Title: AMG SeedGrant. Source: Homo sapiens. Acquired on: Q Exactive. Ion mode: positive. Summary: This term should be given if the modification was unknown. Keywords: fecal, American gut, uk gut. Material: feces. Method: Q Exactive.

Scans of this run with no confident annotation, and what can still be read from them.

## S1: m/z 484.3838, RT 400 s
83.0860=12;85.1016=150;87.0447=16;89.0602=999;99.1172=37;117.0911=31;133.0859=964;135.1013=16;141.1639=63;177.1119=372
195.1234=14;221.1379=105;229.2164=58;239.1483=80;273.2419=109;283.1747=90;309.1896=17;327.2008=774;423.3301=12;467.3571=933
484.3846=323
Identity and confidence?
By mass alone: 141.1639 C10H21+, 133.0859 C6H13O3+, 89.0602 C4H9O2+, 85.1016 C6H13+. Possible markers: 133.0859 (polyethylene glycol unit), 89.0602 (polyethylene glycol unit). No confident formula. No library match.

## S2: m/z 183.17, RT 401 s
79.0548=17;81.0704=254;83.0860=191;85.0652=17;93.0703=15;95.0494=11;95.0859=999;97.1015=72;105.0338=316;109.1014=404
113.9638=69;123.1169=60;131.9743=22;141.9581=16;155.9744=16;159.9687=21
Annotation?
No confident formula. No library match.

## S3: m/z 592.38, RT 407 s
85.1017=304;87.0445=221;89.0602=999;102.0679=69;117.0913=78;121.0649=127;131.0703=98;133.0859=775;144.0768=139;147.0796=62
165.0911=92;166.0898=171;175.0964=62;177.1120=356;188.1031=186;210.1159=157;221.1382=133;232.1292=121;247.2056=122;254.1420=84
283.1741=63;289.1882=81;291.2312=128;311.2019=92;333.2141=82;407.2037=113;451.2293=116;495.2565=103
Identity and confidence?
By mass alone: 144.0768 C5H10N3O2+, 133.0859 C6H13O3+, 131.0703 C6H11O3+, 121.0649 C8H9O+, 117.0913 C6H13O2+, 89.0602 C4H9O2+, 87.0445 C4H7O2+, 85.1017 C6H13+. Possible markers: 133.0859 (polyethylene glycol unit), 89.0602 (polyethylene glycol unit). No confident formula. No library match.

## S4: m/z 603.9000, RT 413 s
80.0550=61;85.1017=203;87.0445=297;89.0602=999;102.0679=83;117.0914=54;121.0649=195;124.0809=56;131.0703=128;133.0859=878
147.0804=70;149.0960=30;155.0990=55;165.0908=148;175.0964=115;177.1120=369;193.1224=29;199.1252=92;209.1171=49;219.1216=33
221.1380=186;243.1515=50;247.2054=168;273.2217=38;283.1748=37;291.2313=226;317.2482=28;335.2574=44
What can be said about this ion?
By mass alone: 133.0859 C6H13O3+, 131.0703 C6H11O3+, 121.0649 C8H9O+, 117.0914 C6H13O2+, 89.0602 C4H9O2+, 87.0445 C4H7O2+, 85.1017 C6H13+. Possible markers: 133.0859 (polyethylene glycol unit), 89.0602 (polyethylene glycol unit). No confident formula. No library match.

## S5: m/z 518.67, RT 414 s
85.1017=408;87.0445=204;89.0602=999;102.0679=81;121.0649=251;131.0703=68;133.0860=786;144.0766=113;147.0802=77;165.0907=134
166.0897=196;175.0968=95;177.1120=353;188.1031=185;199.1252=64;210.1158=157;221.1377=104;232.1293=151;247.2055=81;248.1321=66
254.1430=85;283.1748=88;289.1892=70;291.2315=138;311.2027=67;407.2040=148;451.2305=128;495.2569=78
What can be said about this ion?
By mass alone: 144.0766 C5H10N3O2+, 133.0860 C6H13O3+, 131.0703 C6H11O3+, 121.0649 C8H9O+, 89.0602 C4H9O2+, 87.0445 C4H7O2+, 85.1017 C6H13+. Possible markers: 133.0860 (polyethylene glycol unit), 89.0602 (polyethylene glycol unit). No confident formula. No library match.

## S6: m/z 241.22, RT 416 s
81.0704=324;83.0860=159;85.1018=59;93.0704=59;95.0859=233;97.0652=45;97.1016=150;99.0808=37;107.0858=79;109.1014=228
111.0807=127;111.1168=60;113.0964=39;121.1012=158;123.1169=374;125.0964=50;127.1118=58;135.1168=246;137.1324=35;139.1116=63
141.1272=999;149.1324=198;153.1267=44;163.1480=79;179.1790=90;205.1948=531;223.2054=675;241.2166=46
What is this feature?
No confident formula. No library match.

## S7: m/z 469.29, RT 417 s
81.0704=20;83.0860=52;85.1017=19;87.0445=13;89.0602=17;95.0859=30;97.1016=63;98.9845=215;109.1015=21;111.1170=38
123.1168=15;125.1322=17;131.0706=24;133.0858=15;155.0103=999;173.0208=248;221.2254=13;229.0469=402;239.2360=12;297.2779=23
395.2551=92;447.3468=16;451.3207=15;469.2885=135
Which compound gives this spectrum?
By mass alone: 97.1016 C7H13+, 83.0860 C6H11+. No confident formula. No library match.

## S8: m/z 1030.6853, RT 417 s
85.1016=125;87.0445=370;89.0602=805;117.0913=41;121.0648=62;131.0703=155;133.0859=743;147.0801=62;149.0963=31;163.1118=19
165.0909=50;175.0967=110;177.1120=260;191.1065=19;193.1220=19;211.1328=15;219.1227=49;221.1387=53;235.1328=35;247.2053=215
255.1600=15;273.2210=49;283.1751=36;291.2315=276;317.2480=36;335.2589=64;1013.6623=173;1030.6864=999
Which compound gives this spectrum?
By mass alone: 133.0859 C6H13O3+, 131.0703 C6H11O3+, 121.0648 C8H9O+, 117.0913 C6H13O2+, 89.0602 C4H9O2+, 87.0445 C4H7O2+, 85.1016 C6H13+. Possible markers: 133.0859 (polyethylene glycol unit), 89.0602 (polyethylene glycol unit). No confident formula. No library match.

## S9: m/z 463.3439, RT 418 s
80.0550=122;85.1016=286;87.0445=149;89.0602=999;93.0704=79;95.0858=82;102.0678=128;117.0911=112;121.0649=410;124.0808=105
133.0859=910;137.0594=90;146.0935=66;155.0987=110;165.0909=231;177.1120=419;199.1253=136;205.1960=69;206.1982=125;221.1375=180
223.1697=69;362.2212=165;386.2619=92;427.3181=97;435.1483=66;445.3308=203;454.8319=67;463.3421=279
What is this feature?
By mass alone: 133.0859 C6H13O3+, 121.0649 C8H9O+, 117.0911 C6H13O2+, 95.0858 C7H11+, 93.0704 C7H9+, 89.0602 C4H9O2+, 87.0445 C4H7O2+, 85.1016 C6H13+. Possible markers: 133.0859 (polyethylene glycol unit), 89.0602 (polyethylene glycol unit). No confident formula. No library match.

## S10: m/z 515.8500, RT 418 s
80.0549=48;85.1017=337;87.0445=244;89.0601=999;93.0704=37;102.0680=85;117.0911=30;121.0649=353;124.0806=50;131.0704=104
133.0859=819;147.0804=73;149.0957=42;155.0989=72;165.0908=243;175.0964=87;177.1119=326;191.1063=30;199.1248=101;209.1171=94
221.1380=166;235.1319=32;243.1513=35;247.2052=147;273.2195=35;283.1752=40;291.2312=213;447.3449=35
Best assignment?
By mass alone: 133.0859 C6H13O3+, 131.0704 C6H11O3+, 121.0649 C8H9O+, 89.0601 C4H9O2+, 87.0445 C4H7O2+, 85.1017 C6H13+. Possible markers: 133.0859 (polyethylene glycol unit), 89.0601 (polyethylene glycol unit). No confident formula. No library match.

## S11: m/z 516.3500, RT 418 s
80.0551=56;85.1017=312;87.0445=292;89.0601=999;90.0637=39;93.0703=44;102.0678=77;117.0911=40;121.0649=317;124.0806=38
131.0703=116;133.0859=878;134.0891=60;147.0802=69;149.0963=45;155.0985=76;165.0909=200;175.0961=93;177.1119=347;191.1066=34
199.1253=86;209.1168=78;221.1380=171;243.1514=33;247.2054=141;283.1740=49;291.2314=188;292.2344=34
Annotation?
By mass alone: 133.0859 C6H13O3+, 131.0703 C6H11O3+, 121.0649 C8H9O+, 89.0601 C4H9O2+, 87.0445 C4H7O2+, 85.1017 C6H13+. Possible markers: 133.0859 (polyethylene glycol unit), 89.0601 (polyethylene glycol unit). No confident formula. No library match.

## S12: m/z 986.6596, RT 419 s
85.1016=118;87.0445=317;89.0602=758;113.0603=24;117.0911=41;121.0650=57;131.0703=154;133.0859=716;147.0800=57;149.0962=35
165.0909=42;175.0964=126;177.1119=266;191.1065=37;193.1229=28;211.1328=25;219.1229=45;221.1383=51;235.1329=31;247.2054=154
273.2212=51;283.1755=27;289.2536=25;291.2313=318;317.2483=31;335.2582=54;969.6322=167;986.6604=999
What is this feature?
By mass alone: 133.0859 C6H13O3+, 131.0703 C6H11O3+, 121.0650 C8H9O+, 117.0911 C6H13O2+, 89.0602 C4H9O2+, 87.0445 C4H7O2+, 85.1016 C6H13+. Possible markers: 133.0859 (polyethylene glycol unit), 89.0602 (polyethylene glycol unit). No confident formula. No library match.

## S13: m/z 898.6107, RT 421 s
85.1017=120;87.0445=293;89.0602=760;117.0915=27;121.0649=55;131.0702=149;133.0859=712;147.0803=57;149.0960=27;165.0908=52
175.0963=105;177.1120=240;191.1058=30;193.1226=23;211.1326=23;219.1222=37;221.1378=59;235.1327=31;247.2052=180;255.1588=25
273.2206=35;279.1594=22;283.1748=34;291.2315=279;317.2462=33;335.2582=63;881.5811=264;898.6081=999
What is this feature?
By mass alone: 133.0859 C6H13O3+, 131.0702 C6H11O3+, 121.0649 C8H9O+, 89.0602 C4H9O2+, 87.0445 C4H7O2+, 85.1017 C6H13+. Possible markers: 133.0859 (polyethylene glycol unit), 89.0602 (polyethylene glycol unit). No confident formula. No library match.

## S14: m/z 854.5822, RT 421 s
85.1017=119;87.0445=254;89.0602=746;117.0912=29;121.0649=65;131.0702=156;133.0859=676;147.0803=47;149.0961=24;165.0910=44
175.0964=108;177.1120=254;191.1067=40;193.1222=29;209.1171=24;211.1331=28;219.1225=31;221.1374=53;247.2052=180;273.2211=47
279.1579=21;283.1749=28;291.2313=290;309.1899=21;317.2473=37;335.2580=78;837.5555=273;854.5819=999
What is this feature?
By mass alone: 133.0859 C6H13O3+, 131.0702 C6H11O3+, 121.0649 C8H9O+, 89.0602 C4H9O2+, 87.0445 C4H7O2+, 85.1017 C6H13+. Possible markers: 133.0859 (polyethylene glycol unit), 89.0602 (polyethylene glycol unit). No confident formula. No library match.

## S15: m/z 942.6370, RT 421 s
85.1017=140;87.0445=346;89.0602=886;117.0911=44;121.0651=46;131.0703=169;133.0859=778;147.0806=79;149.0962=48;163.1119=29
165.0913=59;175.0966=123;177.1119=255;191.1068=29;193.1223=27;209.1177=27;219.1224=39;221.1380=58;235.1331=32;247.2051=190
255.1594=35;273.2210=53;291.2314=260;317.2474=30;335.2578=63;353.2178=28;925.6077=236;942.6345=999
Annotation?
By mass alone: 165.0913 C10H13O2+, 149.0962 C10H13O+, 133.0859 C6H13O3+, 131.0703 C6H11O3+, 121.0651 C8H9O+, 89.0602 C4H9O2+, 87.0445 C4H7O2+, 85.1017 C6H13+. Possible markers: 133.0859 (polyethylene glycol unit), 89.0602 (polyethylene glycol unit). No confident formula. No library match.
